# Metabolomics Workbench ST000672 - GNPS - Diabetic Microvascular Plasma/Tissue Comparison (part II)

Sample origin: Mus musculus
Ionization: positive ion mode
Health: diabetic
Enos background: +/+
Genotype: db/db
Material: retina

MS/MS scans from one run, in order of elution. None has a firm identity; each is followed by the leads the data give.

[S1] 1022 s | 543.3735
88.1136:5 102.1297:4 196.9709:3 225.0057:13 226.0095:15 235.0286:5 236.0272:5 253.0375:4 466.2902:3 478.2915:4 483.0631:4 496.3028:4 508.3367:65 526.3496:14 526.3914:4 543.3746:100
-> Precursor loses NH3 to 526.3496, H2O + NH3 to 508.3367. Ranked ion formulas (unconfirmed): C27H51N4O7+ 0.24.

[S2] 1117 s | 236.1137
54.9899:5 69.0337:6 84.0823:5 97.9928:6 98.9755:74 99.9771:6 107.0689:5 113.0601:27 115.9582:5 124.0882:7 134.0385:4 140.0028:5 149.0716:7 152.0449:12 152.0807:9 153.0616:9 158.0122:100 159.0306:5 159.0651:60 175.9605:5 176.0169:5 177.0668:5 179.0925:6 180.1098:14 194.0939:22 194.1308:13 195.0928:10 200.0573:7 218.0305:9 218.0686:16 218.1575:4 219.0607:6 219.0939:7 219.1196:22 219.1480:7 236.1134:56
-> Ion formula probably C9H18NO6+. This spectrum alone may not be enough to confirm it.

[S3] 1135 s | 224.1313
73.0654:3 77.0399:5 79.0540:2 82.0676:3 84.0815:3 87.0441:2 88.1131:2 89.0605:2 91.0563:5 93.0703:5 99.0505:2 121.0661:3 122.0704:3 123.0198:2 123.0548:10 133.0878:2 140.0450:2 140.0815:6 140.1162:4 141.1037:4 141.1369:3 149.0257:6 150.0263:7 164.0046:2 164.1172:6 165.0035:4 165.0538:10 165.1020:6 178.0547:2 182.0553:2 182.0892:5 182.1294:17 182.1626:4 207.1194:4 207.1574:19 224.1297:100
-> By mass alone: 89.0605 C4H9O2+, 88.1131 C5H14N+, 73.0654 C4H9O+.

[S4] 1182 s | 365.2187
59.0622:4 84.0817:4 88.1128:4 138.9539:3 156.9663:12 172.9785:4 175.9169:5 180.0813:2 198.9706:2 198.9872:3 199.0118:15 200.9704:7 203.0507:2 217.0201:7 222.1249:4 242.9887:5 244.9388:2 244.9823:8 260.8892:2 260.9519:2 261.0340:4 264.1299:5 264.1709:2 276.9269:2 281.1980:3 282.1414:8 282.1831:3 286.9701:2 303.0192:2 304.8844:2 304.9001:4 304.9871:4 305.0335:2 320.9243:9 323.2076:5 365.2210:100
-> Precursor loses C2H2O to 323.2076. By mass alone: 88.1128 C5H14N+, 84.0817 C5H10N+. Commonly read as 84.0817 (lysine or pipecolate immonium), though other structures fit.
